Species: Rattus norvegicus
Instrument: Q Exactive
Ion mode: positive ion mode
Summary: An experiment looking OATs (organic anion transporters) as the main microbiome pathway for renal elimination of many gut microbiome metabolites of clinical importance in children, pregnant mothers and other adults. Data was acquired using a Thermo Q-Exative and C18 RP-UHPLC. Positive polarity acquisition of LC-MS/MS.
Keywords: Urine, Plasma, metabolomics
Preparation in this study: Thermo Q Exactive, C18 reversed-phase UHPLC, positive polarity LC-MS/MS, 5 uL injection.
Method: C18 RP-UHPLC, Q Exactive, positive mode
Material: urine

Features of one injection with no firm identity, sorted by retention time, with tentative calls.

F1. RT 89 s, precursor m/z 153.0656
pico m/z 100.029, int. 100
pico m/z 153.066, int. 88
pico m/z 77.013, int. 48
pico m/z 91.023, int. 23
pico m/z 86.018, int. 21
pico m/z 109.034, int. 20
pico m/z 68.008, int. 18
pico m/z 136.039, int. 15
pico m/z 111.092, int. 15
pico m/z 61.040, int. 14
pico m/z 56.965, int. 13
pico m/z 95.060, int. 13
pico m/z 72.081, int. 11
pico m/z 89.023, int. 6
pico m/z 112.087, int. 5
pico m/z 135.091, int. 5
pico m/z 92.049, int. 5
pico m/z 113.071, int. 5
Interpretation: Ion C7H9N2O2+, likely [M+H]+ of C7H8N2O2; structure open. Some main peaks are unassigned, so the spectrum may be mixed.

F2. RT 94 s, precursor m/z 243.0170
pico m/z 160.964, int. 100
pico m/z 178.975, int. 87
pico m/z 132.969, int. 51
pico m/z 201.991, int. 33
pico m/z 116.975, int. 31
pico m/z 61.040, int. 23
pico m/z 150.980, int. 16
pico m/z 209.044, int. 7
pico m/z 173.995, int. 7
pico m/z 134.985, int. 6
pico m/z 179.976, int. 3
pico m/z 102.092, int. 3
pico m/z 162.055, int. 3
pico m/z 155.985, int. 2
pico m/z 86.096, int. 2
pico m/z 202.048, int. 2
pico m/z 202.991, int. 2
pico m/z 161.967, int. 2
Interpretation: Reads as inorganic or metal-containing ion.

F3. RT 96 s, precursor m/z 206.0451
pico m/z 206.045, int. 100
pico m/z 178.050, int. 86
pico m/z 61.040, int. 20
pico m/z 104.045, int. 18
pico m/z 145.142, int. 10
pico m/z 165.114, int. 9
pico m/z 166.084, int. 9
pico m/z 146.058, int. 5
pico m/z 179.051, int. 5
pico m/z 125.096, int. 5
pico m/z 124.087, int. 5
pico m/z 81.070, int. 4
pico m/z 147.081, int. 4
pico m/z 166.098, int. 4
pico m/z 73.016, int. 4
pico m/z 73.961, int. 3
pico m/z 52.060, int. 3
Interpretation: Tentative composition C10H8NO4+. The call may need more than this one scan.
Ranked candidates for C10H7NO4 [M+H]+: 0.26 xanthurenic acid, O=C(O)c1cc(O)c2cccc(O)c2n1; 0.03 6-hydroxykynurenic acid, O=C(O)c1cc(=O)c2cc(O)ccc2[nH]1; 0.03 (8-hydroxy-4-oxo-1H-quinolin-2-yl) formate, O=COc1cc(=O)c2cccc(O)c2[nH]1; 0.68 other
Fragment ions: 178.050 C9H8NO3+ (CO lost); 206.045 C10H8NO4+ precursor

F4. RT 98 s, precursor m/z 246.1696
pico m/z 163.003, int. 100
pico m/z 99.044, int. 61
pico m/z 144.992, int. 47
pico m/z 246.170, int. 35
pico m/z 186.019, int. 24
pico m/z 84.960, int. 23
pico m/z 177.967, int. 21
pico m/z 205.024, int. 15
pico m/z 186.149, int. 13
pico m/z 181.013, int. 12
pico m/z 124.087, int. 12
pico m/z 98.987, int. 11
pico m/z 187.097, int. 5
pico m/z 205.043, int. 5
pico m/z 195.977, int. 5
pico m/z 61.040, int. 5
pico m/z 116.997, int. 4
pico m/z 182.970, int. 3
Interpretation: Tentative composition C12H24NO4+. Some main peaks are unassigned, so the spectrum may be mixed.

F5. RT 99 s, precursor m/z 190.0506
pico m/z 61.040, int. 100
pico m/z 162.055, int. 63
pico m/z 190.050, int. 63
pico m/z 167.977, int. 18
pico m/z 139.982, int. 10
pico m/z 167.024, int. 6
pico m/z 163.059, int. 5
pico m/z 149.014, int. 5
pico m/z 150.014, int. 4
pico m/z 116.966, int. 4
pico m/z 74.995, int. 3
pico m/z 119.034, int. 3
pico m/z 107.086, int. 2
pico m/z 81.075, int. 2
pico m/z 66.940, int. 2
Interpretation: Tentative composition C10H8NO3+. The call may need more than this one scan.

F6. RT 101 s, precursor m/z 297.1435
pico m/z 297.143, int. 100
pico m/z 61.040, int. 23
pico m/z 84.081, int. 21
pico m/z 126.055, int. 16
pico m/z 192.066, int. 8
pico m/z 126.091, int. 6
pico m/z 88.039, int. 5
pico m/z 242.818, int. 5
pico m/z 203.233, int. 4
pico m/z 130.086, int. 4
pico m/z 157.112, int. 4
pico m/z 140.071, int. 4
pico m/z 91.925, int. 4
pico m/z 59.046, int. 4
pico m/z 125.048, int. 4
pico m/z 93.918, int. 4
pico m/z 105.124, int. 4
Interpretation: Ranked ion formulas (unconfirmed): C14H21N2O5+ 0.26. Small ions: 140.071 C7H10NO2+, 130.086 C6H12NO2+, 126.091 C7H12NO+, 126.055 C6H8NO2+, 88.039 C3H6NO2+, 84.081 C5H10N+. Often a marker: 84.081 (lysine or pipecolate immonium); isomers are possible.

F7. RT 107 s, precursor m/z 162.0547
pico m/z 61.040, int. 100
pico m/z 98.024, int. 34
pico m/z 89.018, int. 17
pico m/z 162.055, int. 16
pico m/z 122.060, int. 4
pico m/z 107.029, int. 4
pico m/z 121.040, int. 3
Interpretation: The ion is C9H8NO2+. This ion alone may not settle the call. Some main peaks are unassigned, so the spectrum may be mixed.

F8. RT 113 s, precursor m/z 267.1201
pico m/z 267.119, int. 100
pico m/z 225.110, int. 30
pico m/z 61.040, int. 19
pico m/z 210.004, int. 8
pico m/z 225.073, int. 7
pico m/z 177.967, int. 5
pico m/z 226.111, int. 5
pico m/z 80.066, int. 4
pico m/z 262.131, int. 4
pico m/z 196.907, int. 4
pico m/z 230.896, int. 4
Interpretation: Precursor loses C2H2O to 225.110, C3H6 to 225.073.

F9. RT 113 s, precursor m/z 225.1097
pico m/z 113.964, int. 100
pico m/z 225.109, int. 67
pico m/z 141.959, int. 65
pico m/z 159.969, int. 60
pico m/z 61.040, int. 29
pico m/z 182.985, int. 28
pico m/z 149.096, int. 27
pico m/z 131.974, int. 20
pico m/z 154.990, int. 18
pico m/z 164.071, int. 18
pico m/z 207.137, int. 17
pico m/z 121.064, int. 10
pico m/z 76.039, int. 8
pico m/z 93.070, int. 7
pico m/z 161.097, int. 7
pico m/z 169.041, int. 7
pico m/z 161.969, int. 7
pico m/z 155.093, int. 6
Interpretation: Small ions: 155.093 C6H11N4O+, 76.039 C2H6NO2+.

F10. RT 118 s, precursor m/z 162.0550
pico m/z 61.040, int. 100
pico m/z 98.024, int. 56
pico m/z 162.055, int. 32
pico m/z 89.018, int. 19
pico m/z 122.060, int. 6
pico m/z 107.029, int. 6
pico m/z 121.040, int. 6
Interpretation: The ion is C9H8NO2+. This ion alone may not settle the call. Some main peaks are unassigned, so the spectrum may be mixed.

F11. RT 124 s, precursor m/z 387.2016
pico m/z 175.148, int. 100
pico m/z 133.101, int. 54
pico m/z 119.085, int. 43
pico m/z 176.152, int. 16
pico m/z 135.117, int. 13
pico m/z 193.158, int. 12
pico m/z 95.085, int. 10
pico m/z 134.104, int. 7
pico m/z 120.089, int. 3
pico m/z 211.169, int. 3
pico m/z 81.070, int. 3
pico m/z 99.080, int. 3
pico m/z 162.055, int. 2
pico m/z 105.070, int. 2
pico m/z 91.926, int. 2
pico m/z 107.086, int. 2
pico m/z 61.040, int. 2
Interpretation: Ion C19H31O8+, likely [M+H]+ of C19H30O8; structure open.
Fragment ions: 95.085 C7H11+; 119.085 C9H11+; 133.101 C10H13+; 135.117 C10H15+; 175.148 C13H19+; 193.158 C13H21O+

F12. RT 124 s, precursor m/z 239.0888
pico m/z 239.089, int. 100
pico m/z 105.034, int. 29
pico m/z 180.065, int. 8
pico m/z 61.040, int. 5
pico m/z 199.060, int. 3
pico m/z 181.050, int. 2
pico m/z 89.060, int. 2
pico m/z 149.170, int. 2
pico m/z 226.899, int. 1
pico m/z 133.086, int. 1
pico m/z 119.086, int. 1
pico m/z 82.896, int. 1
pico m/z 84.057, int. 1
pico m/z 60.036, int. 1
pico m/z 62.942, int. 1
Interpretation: Tentative composition C10H16NaO5+. The call may need more than this one scan.
Fragment ions: 89.060 C4H9O2+; 105.034 C7H5O+; 119.086 C9H11+; 133.086 C6H13O3+; 239.089 C10H16NaO5+ precursor

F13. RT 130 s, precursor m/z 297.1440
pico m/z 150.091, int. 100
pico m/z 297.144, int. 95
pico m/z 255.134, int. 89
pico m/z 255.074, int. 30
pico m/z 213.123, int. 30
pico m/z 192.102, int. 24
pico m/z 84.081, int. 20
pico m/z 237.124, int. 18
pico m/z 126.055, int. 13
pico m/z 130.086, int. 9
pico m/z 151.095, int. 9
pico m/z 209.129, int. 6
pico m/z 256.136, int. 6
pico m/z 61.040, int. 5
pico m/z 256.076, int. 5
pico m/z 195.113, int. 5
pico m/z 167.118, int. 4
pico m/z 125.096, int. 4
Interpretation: Tentative composition C14H21N2O5+.
Fragment ions: 84.081 C5H10N+; 126.055 C6H8NO2+; 130.086 C6H12NO2+; 150.091 C9H12NO+; 167.118 C9H15N2O+; 192.102 C11H14NO2+; 195.113 C10H15N2O2+; 209.129 C11H17N2O2+ (C3H4O3 lost); 213.123 C10H17N2O3+ (C4H4O2 lost); 237.124 C12H17N2O3+ (C2H4O2 lost); 255.134 C12H19N2O4+ (C2H2O lost); 297.144 C14H21N2O5+ precursor

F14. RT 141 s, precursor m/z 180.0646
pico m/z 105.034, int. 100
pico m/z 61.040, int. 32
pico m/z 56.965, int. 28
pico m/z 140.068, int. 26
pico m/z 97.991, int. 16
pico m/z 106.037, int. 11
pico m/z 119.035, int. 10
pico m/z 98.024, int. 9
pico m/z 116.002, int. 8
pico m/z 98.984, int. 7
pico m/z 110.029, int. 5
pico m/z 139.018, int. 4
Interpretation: The ion is C9H10NO3+. Some main peaks are unassigned, so the spectrum may be mixed.

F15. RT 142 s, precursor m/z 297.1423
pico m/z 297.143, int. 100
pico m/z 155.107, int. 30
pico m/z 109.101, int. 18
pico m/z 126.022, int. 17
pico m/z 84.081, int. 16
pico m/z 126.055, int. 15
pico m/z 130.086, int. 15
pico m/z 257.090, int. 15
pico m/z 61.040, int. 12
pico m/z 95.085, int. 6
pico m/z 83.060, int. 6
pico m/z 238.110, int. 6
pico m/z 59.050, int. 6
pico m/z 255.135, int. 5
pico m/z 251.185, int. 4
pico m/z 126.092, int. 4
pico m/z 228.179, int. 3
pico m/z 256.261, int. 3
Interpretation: Small ions: 155.107 C9H15O2+, 130.086 C6H12NO2+, 126.092 C7H12NO+, 126.055 C6H8NO2+, 109.101 C8H13+, 95.085 C7H11+, 84.081 C5H10N+, 83.060 C4H7N2+, 59.050 C3H7O+. Often a marker: 84.081 (lysine or pipecolate immonium); isomers are possible.
